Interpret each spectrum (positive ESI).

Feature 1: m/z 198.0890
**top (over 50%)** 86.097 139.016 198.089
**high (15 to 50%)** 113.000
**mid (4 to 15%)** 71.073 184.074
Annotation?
Composition C6H17NO4P+; not identified further. (p = 1.00). Retention time: 1.2 min.
Ranked candidates for C6H16NO4P [M+H]+: 2-[hydroxy(methoxy)phosphoryl]oxyethyl-trimethylazanium, COP(=O)([O-])OCC[N+](C)(C)C: 0.30; something else: 0.70
Fragment ions: m/z 86.097 C5H12N+; m/z 113.000 CH6O4P+ (C5H11N lost); m/z 139.016 C3H8O4P+ (C3H9N lost); m/z 184.074 C5H15NO4P+ (CH2 lost); m/z 198.089 C6H17NO4P+ precursor

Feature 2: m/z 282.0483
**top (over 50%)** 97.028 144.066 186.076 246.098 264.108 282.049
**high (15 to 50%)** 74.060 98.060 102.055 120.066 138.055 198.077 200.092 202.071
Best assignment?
By mass alone: 144.066 C6H10NO3+, 120.066 C4H10NO3+, 102.055 C4H8NO2+, 98.060 C5H8NO+, 97.028 C5H5O2+, 74.060 C3H8NO+. Retention time: 1.2 min.

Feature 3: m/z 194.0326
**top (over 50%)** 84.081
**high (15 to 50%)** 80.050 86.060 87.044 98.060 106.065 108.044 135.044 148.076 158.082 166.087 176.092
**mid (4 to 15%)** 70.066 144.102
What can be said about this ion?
Tentative composition C6H9KN3O2+. This ion alone may not settle the call. Retention time: 1.1 min.

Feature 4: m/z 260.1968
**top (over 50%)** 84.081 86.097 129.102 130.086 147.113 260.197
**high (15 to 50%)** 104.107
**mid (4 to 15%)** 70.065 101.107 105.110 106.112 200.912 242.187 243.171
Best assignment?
C12H26N3O3+; most likely C12H25N3O3 as [M+H]+. No structure assigned. Likely class: Carboxylic acids and derivatives. (p = 0.99). Retention time: 1.1 min.
Ranked candidates for C12H25N3O3 [M+H]+: isoleucyl-lysine, CCC(C)C(N)C(=O)NC(CCCCN)C(=O)O: 0.20; leucyllysine, CC(C)CC(N)C(=O)NC(CCCCN)C(=O)O: 0.12; something else: 0.68
Fragment ions: m/z 70.065 C4H8N+; m/z 84.081 C5H10N+; m/z 86.097 C5H12N+; m/z 101.107 C5H13N2+; m/z 104.107 C5H14NO+; m/z 129.102 C6H13N2O+; m/z 130.086 C6H12NO2+; m/z 147.113 C6H15N2O2+; m/z 242.187 C12H24N3O2+ (H2O lost); m/z 243.171 C12H23N2O3+ (NH3 lost); m/z 260.197 C12H26N3O3+ precursor

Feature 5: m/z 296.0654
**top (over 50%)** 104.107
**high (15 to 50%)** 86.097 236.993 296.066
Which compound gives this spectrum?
Likely Glycero-3-phosphocholine, C[N+](C)(C)CCOP(=O)([O-])OCC(O)CO (C8H20NO6P, [M+K]+). Likely class: Glycerophospholipids. (p = 0.87). Retention time: 1.1 min.
Ranked candidates for C8H20NO6P [M+K]+: Glycero-3-phosphocholine, C[N+](C)(C)CCOP(=O)([O-])OCC(O)CO: 0.87; something else: 0.13
Fragment ions: m/z 86.097 C5H12N+; m/z 104.107 C5H14NO+ choline; m/z 236.993 C5H11KO6P+ (C3H9N lost); m/z 296.066 C8H20KNO6P+ precursor

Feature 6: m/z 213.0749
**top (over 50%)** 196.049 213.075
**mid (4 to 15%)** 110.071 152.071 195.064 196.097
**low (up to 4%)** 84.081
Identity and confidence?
C9H10N4NaO+; most likely C9H10N4O as [M+Na]+. No structure assigned. This scan alone may not settle the call. (p = 0.74). Retention time: 1.0 min.
Fragment ions: m/z 110.071 C5H8N3+; m/z 195.064 C9H8N4Na+ (H2O lost); m/z 196.049 C9H7N3NaO+ (NH3 lost); m/z 213.075 C9H10N4NaO+ precursor

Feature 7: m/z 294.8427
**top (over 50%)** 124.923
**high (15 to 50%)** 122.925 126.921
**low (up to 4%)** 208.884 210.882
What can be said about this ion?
Reads as inorganic or metal-containing ion. (p = 0.80). Retention time: 1.0 min.

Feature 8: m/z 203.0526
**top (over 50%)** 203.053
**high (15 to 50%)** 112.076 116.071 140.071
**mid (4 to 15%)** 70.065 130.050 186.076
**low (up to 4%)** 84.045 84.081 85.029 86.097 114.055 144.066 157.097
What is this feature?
By mass alone: 130.050 C5H8NO3+. Retention time: 1.2 min.

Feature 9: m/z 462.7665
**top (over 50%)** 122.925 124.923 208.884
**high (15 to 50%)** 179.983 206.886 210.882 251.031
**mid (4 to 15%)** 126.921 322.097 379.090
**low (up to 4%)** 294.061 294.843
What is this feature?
Reads as inorganic or metal-containing ion. (p = 0.80). Retention time: 1.0 min.

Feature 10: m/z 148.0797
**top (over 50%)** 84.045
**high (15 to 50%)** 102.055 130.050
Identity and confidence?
Likely Glutamine, NC(=O)CCC(N)C(=O)O (C5H10N2O3, [M+H]+). Likely class: Carboxylic acids and derivatives. The selected precursor is its M+1 isotope peak. (p = 0.85). Retention time: 1.1 min.

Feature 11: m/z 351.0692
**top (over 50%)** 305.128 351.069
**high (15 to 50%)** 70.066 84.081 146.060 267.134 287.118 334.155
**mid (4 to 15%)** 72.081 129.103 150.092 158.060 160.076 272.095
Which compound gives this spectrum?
By mass alone: 150.092 C9H12NO+, 129.103 C6H13N2O+, 84.081 C5H10N+, 72.081 C4H10N+, 70.066 C4H8N+. Often a marker: 84.081 (lysine or pipecolate immonium), 70.066 (proline immonium); isomers are possible. Retention time: 1.2 min.

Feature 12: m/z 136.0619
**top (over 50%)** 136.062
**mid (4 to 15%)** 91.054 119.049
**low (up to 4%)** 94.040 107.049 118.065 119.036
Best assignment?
Composition C5H6N5+; not identified further. Retention time: 1.2 min.

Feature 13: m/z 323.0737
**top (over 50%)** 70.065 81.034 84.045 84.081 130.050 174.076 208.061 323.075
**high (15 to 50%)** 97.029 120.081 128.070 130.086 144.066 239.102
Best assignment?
Tentative composition C11H19N2O5S2+. The call may need more than this one scan. (p = 0.54). Retention time: 1.2 min.
Ranked candidates for C11H18N2O5S2 [M+H]+: gamma-glutamyl-S-allylmercaptocysteine, C=CCSSCC(NC(=O)CCC(N)C(=O)O)C(=O)O: 0.29; something else: 0.71
Fragment ions: m/z 70.065 C4H8N+; m/z 81.034 C5H5O+; m/z 84.045 C4H6NO+; m/z 84.081 C5H10N+; m/z 97.029 C5H5O2+; m/z 120.081 C8H10N+; m/z 128.070 C6H10NO2+; m/z 130.050 C5H8NO3+; m/z 130.086 C6H12NO2+; m/z 144.066 C6H10NO3+; m/z 174.076 C7H12NO4+; m/z 208.061 C10H10NO4+; m/z 239.102 C11H15N2O4+ (H4OS2 lost); m/z 323.075 C11H19N2O5S2+ precursor

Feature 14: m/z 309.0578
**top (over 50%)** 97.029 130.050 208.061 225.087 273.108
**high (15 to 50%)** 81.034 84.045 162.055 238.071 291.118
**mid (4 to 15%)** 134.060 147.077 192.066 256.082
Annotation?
By mass alone: 147.077 C5H11N2O3+, 130.050 C5H8NO3+, 97.029 C5H5O2+, 84.045 C4H6NO+, 81.034 C5H5O+. Often a marker: 84.045 (glutamate or glutamine fragment); isomers are possible. Retention time: 1.1 min.

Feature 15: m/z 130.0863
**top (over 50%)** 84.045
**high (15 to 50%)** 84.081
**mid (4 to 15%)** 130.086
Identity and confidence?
[M+H]+ of C6H11NO2; best candidate, uncertain: Pipecolic acid, O=C(O)C1CCCCN1. Likely class: Carboxylic acids and derivatives. (p = 0.65). Retention time: 1.2 min.
Ranked candidates for C6H11NO2 [M+H]+: Pipecolic acid, O=C(O)C1CCCCN1: 0.65; something else: 0.35
Fragment ions: m/z 84.045 C4H6NO+ (C2H6O lost); m/z 84.081 C5H10N+ (CH2O2 lost); m/z 130.086 C6H12NO2+ precursor

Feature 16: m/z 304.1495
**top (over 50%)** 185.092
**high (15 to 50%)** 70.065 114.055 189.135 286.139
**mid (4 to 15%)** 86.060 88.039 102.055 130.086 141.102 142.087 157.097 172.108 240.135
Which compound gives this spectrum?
Likely Nicotianamine, NC(CCNC(CCN1CCC1C(=O)O)C(=O)O)C(=O)O (C12H21N3O6, [M+H]+). Likely class: Carboxylic acids and derivatives. (p = 0.74). Retention time: 1.1 min.
Ranked candidates for C12H21N3O6 [M+H]+: Nicotianamine, NC(CCNC(CCN1CCC1C(=O)O)C(=O)O)C(=O)O: 0.74; something else: 0.26
Fragment ions: m/z 70.065 C4H8N+; m/z 86.060 C4H8NO+; m/z 88.039 C3H6NO2+; m/z 102.055 C4H8NO2+; m/z 114.055 C5H8NO2+; m/z 130.086 C6H12NO2+; m/z 141.102 C7H13N2O+; m/z 142.087 C7H12NO2+; m/z 157.097 C7H13N2O2+; m/z 172.108 C7H14N3O2+; m/z 185.092 C8H13N2O3+; m/z 240.135 C11H18N3O3+ (CH2O2 + H2O lost); m/z 286.139 C12H20N3O5+ (H2O lost)

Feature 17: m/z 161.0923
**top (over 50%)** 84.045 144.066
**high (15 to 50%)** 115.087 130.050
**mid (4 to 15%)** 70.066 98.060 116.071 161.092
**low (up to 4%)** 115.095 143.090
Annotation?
[M+H]+ of C6H12N2O3; best candidate, uncertain: N5-methylglutamine, CNC(=O)CCC(N)C(=O)O. Likely class: Carboxylic acids and derivatives. (p = 0.68). Retention time: 1.2 min.
Ranked candidates for C6H12N2O3 [M+H]+: N5-methylglutamine, CNC(=O)CCC(N)C(=O)O: 0.68; something else: 0.32
Fragment ions: m/z 70.066 C4H8N+ (C2H5NO3 lost); m/z 84.045 C4H6NO+ (C2H7NO2 lost); m/z 98.060 C5H8NO+ (CH5NO2 lost); m/z 115.087 C5H11N2O+ (CH2O2 lost); m/z 116.071 C5H10NO2+ (CH3NO lost); m/z 130.050 C5H8NO3+ (CH5N lost); m/z 144.066 C6H10NO3+ (NH3 lost); m/z 161.092 C6H13N2O3+ precursor

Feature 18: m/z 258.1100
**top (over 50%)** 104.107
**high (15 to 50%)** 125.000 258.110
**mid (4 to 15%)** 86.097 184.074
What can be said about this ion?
Ranked ion formulas (unconfirmed): C8H21NO6P+ (score 0.59, explains 95%); C10H21KNO4+ (score 0.11, explains 95%). Assuming C8H21NO6P+: fragments: 184.074 C5H15NO4P+, 125.000 C2H6O4P+, 104.107 C5H14NO+, 86.097 C5H12N+. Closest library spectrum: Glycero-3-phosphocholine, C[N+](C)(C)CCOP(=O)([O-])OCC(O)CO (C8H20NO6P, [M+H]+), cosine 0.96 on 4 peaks; too weak to name it. Retention time: 1.1 min.

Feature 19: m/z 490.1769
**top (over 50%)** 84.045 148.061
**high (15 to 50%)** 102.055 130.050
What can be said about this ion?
Reads as magnesium adduct ion (MgC17H30N4O11+). (p = 0.56). Retention time: 1.2 min.

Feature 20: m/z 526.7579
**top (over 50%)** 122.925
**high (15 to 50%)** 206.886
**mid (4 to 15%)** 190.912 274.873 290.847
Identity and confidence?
Reads as inorganic or metal-containing ion. (p = 0.80). Retention time: 1.0 min.

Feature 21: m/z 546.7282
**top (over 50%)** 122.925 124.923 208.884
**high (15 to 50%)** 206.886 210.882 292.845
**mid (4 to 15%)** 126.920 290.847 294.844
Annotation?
Reads as inorganic or metal-containing ion. (p = 0.80). Retention time: 1.0 min.

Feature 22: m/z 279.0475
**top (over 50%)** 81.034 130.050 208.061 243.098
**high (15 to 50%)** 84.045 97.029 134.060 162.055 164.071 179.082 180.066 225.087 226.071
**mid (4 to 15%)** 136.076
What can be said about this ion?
Tentative composition C11H12NaO7+. This ion alone may not settle the call. Much of the strong signal is not assigned to this ion. Retention time: 1.1 min.

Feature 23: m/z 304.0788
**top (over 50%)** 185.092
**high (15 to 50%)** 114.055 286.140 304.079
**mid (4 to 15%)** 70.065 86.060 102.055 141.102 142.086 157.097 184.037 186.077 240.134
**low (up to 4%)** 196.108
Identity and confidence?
Tentative composition C10H19KNO7+. This ion alone may not settle the call. Retention time: 1.0 min.

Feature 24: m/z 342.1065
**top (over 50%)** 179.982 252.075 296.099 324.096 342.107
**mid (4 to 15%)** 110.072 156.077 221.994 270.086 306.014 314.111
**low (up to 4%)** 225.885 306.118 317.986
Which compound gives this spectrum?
[M+K]+ of C12H21N3O6; best candidate, uncertain: Nicotianamine, NC(CCNC(CCN1CCC1C(=O)O)C(=O)O)C(=O)O. This ion alone may not settle the call. (p = 0.69). Retention time: 1.1 min.
Fragment ions: m/z 110.072 C5H8N3+; m/z 156.077 C6H10N3O2+; m/z 179.982 C6H5KO4+•; m/z 221.994 C8H7KO5+•; m/z 252.075 C9H15KN3O3+ (C3H6O3 lost); m/z 270.086 C9H17KN3O4+ (C3H4O2 lost); m/z 314.111 C11H21KN3O5+ (CO lost); m/z 324.096 C12H19KN3O5+ (H2O lost); m/z 342.107 C12H21KN3O6+ precursor

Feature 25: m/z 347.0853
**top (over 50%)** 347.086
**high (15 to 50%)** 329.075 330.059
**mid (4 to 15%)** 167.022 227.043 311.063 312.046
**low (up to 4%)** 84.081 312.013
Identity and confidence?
[M+K]+ of C11H20N2O8; a weak lead is NC(=O)CCC(NCC(=O)C(O)C(O)C(O)CO)C(=O)O or something close to it. This ion alone may not settle the call. (p = 0.51). Retention time: 1.1 min.
Fragment ions: m/z 84.081 C5H10N+; m/z 167.022 C5H8KN2O2+; m/z 227.043 C7H12KN2O4+; m/z 311.063 C11H16KN2O6+ (2 H2O lost); m/z 329.075 C11H18KN2O7+ (H2O lost); m/z 330.059 C11H17KNO8+ (NH3 lost); m/z 347.086 C11H20KN2O8+ precursor

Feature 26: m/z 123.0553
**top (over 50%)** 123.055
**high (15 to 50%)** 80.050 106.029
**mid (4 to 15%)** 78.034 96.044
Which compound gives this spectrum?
Likely Nicotinamide, NC(=O)c1cccnc1 (C6H6N2O, [M+H]+). Likely class: Pyridines and derivatives. (p = 0.87). Retention time: 1.1 min.
Ranked candidates for C6H6N2O [M+H]+: Nicotinamide, NC(=O)c1cccnc1: 0.87; something else: 0.13
Fragment ions: m/z 78.034 C5H4N+ (CH3NO lost); m/z 80.050 C5H6N+ (HNCO lost); m/z 96.044 C5H6NO+ (HCN lost); m/z 106.029 C6H4NO+ (NH3 lost); m/z 123.055 C6H7N2O+ precursor

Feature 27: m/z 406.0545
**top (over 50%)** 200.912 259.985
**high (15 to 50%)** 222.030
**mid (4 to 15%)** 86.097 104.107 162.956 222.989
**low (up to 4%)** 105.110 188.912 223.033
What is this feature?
By mass alone: 104.107 C5H14NO+, 86.097 C5H12N+. Retention time: 1.1 min.

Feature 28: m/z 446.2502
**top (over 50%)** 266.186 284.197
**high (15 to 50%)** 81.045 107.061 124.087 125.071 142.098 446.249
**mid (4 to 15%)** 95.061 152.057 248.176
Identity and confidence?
C20H36N3O8+; most likely C20H35N3O8 as [M+H]+. No structure assigned. (p = 0.78). Retention time: 1.2 min.
Fragment ions: m/z 81.045 C4H5N2+; m/z 95.061 C5H7N2+; m/z 107.061 C6H7N2+; m/z 124.087 C6H10N3+; m/z 125.071 C6H9N2O+; m/z 142.098 C6H12N3O+; m/z 248.176 C14H22N3O+; m/z 266.186 C14H24N3O2+; m/z 284.197 C14H26N3O3+; m/z 446.249 C20H36N3O8+ precursor

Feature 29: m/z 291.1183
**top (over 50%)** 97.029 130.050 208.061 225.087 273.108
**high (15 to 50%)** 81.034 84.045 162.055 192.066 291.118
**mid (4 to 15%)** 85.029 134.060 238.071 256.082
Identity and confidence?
C11H19N2O7+; most likely C11H18N2O7 as [M+H]+. No structure assigned. Likely class: Carboxylic acids and derivatives. (p = 0.75). Retention time: 1.1 min.
Ranked candidates: Chrysopine, NC(=O)CCC1NCC2(OCC(O)C(O)C2O)OC1=O as [M+H]+: 0.25; NC(=O)CCC(NCC(=O)C(O)C(O)C(O)CO)C(=O)O as [M+H-H2O]+: 0.21; something else: 0.54
Fragment ions: m/z 81.034 C5H5O+; m/z 84.045 C4H6NO+; m/z 85.029 C4H5O2+; m/z 97.029 C5H5O2+; m/z 130.050 C5H8NO3+; m/z 134.060 C8H8NO+; m/z 162.055 C9H8NO2+; m/z 192.066 C10H10NO3+ (CH9NO4 lost); m/z 208.061 C10H10NO4+ (CH9NO3 lost); m/z 225.087 C10H13N2O4+ (CH6O3 lost); m/z 238.071 C11H12NO5+ (2 H2O + NH3 lost); m/z 256.082 C11H14NO6+ (H2O + NH3 lost); m/z 273.108 C11H17N2O6+ (H2O lost); m/z 291.118 C11H19N2O7+ precursor

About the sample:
Source: Solanum lycopersicum
Instrument: Q Exactive
Sample: extract: methanol-water (1:1); material: Endocarp; method: Scherzo column, positive ESI, Q Exactive
Project: Tomato Endophyte Positive Mode
